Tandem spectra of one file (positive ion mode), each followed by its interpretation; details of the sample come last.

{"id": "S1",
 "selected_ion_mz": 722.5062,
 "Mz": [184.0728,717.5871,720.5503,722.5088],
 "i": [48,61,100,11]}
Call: The ion is C41H73NO7P+. This scan alone may not settle the call. Much of the strong signal is not assigned to this ion. tR 381 s.

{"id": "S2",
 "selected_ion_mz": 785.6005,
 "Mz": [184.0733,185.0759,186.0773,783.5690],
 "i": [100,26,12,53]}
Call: Tentative composition C40H86N2O10P+. Another ion of the same compound would help confirm this. Estimated probability 0.64. tR 383 s.
Annotated peaks: 184.0733 C5H15NO4P+

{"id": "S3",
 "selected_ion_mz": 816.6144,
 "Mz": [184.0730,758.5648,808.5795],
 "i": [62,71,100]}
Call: Tentative composition C45H87NO9P+. This scan alone may not settle the call. Estimated probability 0.53. tR 391 s.
Annotated peaks: 758.5648 C42H81NO8P+; 184.0730 C5H15NO4P+

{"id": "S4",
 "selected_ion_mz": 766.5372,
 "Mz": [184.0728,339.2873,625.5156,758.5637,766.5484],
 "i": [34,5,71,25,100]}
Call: The ion is C43H77NO8P+. tR 392 s.

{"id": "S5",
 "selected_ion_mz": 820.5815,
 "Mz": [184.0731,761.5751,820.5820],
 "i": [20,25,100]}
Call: Tentative composition C47H83NO8P+. tR 395 s.

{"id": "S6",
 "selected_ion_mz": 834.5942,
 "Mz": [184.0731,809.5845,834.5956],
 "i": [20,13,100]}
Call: Ion C48H85NO8P+, likely [M+H]+ of C48H84NO8P; structure open. Class: Glycerophospholipids. This scan alone may not settle the call. Estimated probability 0.75. tR 398 s.
Annotated peaks: 834.5956 C48H85NO8P+ precursor; 184.0731 C5H15NO4P+

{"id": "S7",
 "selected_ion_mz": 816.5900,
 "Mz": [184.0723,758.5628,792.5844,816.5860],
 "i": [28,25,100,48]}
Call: Tentative composition C48H83NO7P+. This scan alone may not settle the call. tR 403 s.

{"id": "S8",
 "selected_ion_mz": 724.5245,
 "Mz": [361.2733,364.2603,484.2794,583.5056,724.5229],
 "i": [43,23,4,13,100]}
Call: A weak lead: PE O-36:5, C41H74NO7P, [M+H]+. Estimated probability 0.59. tR 404 s.
Annotated peaks: 724.5229 C41H75NO7P+ precursor; 583.5056 C39H67O3+; 484.2794 C25H43NO6P+; 361.2733 C23H37O3+

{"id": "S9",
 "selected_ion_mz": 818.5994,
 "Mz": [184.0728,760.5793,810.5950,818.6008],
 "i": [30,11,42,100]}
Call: Tentative composition C48H85NO7P+. This scan alone may not settle the call. tR 408 s.

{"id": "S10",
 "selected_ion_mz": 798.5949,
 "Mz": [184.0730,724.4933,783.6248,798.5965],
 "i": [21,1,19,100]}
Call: Tentative composition C45H85NO8P+. Class: Glycerophospholipids. Estimated probability 0.87. tR 415 s.
Annotated peaks: 798.5965 C45H85NO8P+ precursor; 184.0730 C5H15NO4P+

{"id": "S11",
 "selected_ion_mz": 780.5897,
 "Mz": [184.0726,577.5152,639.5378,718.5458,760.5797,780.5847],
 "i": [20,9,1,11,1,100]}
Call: Tentative composition C45H83NO7P+. Estimated probability 0.68. tR 419 s.
Annotated peaks: 780.5847 C45H83NO7P+ precursor; 639.5378 C42H71O4+; 577.5152 C37H69O4+; 184.0726 C5H15NO4P+

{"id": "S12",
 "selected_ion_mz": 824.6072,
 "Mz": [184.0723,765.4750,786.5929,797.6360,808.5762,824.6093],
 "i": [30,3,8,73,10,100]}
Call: Tentative composition C47H87NO8P+. This scan alone may not settle the call. tR 431 s.

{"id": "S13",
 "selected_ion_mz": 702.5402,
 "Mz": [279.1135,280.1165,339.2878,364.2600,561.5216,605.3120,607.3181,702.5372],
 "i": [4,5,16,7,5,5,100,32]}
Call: Tentative composition C39H77NO7P+. Much of the strong signal is not assigned to this ion. tR 438 s.

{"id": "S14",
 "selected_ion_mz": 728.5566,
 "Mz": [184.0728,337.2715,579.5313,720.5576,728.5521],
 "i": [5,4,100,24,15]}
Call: The ion is C41H79NO7P+. Class: Glycerophospholipids. This scan alone may not settle the call. Estimated probability 0.92. tR 440 s.
Annotated peaks: 728.5521 C41H79NO7P+ precursor; 579.5313 C37H71O4+; 337.2715 C21H37O3+; 184.0728 C5H15NO4P+

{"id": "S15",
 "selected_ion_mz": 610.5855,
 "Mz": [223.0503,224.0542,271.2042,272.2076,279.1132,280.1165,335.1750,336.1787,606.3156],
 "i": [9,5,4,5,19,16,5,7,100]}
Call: Reads as inorganic or metal-containing ion. This scan alone may not settle the call. Estimated probability 0.78. tR 442 s.

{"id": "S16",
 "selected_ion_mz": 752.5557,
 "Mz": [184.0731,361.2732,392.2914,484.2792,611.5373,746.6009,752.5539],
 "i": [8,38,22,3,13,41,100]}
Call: The ion is C43H79NO7P+. Class: Glycerophospholipids. Estimated probability 0.99. tR 443 s.
Annotated peaks: 752.5539 C43H79NO7P+ precursor; 611.5373 C41H71O3+; 484.2792 C25H43NO6P+; 361.2732 C23H37O3+; 184.0731 C5H15NO4P+

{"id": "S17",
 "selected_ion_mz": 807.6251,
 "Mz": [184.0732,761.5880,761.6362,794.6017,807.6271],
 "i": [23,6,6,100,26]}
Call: Tentative composition C45H89N2NaO6P+. This scan alone may not settle the call. Much of the strong signal is not assigned to this ion. tR 443 s.

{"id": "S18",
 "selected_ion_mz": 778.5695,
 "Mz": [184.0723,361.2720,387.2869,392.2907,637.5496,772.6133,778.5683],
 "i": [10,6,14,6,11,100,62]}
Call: Tentative composition C45H81NO7P+. Much of the strong signal is not assigned to this ion. tR 448 s.

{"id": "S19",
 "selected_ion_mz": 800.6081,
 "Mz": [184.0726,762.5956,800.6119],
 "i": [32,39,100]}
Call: Tentative composition C45H87NO8P+. tR 450 s.
Annotated peaks: 800.6119 C45H87NO8P+ precursor; 762.5956 C42H85NO8P+; 184.0726 C5H15NO4P+

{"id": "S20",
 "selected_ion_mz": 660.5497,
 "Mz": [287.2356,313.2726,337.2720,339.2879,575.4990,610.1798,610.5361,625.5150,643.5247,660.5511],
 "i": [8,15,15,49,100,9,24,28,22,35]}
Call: Tentative composition C41H74NO5+. Class: Glycerolipids. Estimated probability 0.70. tR 461 s.
Annotated peaks: 660.5511 C41H74NO5+ precursor; 643.5247 C41H71O5+; 625.5150 C41H69O4+; 610.5361 C37H72NO5+; 575.4990 C37H67O4+; 339.2879 C21H39O3+; 337.2720 C21H37O3+; 313.2726 C19H37O3+; 287.2356 C20H31O+

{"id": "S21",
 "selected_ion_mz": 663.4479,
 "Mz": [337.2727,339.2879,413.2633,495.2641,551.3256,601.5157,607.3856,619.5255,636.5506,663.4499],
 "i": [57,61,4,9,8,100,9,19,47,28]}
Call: Ion C42H64O4P+, likely [M+H]+ of C42H63O4P; structure open. Much of the strong signal is not assigned to this ion. tR 463 s.

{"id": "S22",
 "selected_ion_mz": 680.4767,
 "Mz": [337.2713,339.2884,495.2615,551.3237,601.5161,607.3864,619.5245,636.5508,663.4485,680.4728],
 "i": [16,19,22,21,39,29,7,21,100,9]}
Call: [M+NH4]+ of C42H63O4P; best candidate, uncertain: Tris(2,4-di-tert-butylphenyl)phosphate, CC(C)(C)c1ccc(OP(=O)(Oc2ccc(C(C)(C)C)cc2C(C)(C)C)Oc2ccc(C(C)(C)C)cc2C(C)(C)C)c(C(C)(C)C)c1. Class: Organic phosphoric acids and derivatives. Estimated probability 0.69. tR 463 s.
Ranked candidates for C42H63O4P [M+NH4]+: Tris(2,4-di-tert-butylphenyl)phosphate, CC(C)(C)c1ccc(OP(=O)(Oc2ccc(C(C)(C)C)cc2C(C)(C)C)Oc2ccc(C(C)(C)C)cc2C(C)(C)C)c(C(C)(C)C)c1 0.69; tris(3,5-ditert-butylphenyl) phosphate, CC(C)(C)c1cc(OP(=O)(Oc2cc(C(C)(C)C)cc(C(C)(C)C)c2)Oc2cc(C(C)(C)C)cc(C(C)(C)C)c2)cc(C(C)(C)C)c1 0.04; other 0.27
Annotated peaks: 680.4728 C42H67NO4P+ precursor; 663.4485 C42H64O4P+; 607.3864 C38H56O4P+; 551.3237 C34H48O4P+; 495.2615 C30H40O4P+

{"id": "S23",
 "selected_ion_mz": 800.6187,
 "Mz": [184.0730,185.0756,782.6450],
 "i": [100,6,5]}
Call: Tentative composition C45H87NO8P+. This scan alone may not settle the call. Estimated probability 0.57. tR 464 s.
Annotated peaks: 184.0730 C5H15NO4P+

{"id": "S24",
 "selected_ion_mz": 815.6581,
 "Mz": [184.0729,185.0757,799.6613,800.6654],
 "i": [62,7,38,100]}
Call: Tentative composition C46H92N2O7P+. tR 464 s.

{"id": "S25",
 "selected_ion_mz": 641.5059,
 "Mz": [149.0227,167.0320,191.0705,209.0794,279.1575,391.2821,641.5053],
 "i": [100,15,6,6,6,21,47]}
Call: Ion C39H70NaO5+, likely [M+Na]+ of C39H70O5; structure open. Class: Glycerolipids. This scan alone may not settle the call. Estimated probability 0.82. tR 468 s.
Annotated peaks: 641.5053 C39H70NaO5+ precursor; 191.0705 C11H11O3+; 167.0320 C6H8NaO4+; 149.0227 C8H5O3+

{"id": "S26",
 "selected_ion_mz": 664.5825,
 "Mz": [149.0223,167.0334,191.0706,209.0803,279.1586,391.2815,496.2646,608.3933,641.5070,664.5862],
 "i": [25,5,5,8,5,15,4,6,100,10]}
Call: Tentative composition C41H78NO5+. This scan alone may not settle the call. Much of the strong signal is not assigned to this ion. tR 468 s.

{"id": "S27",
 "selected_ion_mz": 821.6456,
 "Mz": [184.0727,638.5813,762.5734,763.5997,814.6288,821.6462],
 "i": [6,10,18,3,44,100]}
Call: Tentative composition C46H91N2NaO6P+. This scan alone may not settle the call. tR 469 s.

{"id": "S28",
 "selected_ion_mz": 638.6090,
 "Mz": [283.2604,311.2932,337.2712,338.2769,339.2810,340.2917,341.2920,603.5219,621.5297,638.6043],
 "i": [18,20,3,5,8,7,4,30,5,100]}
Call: Tentative composition C40H80NO4+. This scan alone may not settle the call. tR 470 s.

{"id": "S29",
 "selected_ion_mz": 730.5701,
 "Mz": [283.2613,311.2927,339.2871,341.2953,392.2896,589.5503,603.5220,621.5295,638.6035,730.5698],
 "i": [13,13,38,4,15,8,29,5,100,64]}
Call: A weak lead: PE O-36:2, C41H80NO7P, [M+H]+. Estimated probability 0.54. tR 471 s.
Annotated peaks: 730.5698 C41H81NO7P+ precursor; 589.5503 C39H73O3+; 392.2896 C20H43NO4P+; 339.2871 C21H39O3+; 311.2927 C20H39O2+; 283.2613 C18H35O2+

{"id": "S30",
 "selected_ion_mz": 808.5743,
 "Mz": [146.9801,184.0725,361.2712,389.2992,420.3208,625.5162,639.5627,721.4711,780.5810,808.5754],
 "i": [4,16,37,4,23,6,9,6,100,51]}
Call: A weak lead: PC 36:2, C44H84NO8P, [M+Na]+. This scan alone may not settle the call. Estimated probability 0.51. tR 475 s.
Annotated peaks: 808.5754 C44H84NNaO8P+ precursor; 780.5810 C43H84NNaO7P+; 721.4711 C39H71NaO8P+; 389.2992 C23H42NaO3+

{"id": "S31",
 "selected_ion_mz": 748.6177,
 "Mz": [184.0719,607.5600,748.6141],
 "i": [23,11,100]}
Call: Likely the lipid PC O-34:0 (C42H86NO7P, [M+H]+). Estimated probability 0.87. tR 483 s.
Annotated peaks: 748.6141 C42H87NO7P+ precursor; 184.0719 C5H15NO4P+

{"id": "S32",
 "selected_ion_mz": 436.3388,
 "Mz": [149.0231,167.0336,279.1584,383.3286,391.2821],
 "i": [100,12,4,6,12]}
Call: Ion C26H46NO4+, likely [M+NH4]+ of C26H42O4; structure open. Class: Benzene and substituted derivatives. This scan alone may not settle the call. Estimated probability 0.85. tR 483 s.
Annotated peaks: 391.2821 C24H39O4+; 279.1584 C16H23O4+; 167.0336 C8H7O4+; 149.0231 C8H5O3+

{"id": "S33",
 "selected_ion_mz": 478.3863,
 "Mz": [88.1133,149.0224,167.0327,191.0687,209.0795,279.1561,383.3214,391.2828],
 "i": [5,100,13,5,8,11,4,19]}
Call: Tentative composition C29H52NO4+. Estimated probability 0.83. tR 484 s.
Annotated peaks: 391.2828 C24H39O4+; 209.0795 C11H13O4+; 191.0687 C11H11O3+; 167.0327 C8H7O4+; 149.0224 C8H5O3+

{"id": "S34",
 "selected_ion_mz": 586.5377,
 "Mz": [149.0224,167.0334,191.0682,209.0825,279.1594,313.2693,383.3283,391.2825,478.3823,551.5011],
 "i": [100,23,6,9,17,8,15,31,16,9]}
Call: The ion is C35H72NO5+. tR 484 s.

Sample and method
Species: Homo sapiens
This injection: material: plasma
Study: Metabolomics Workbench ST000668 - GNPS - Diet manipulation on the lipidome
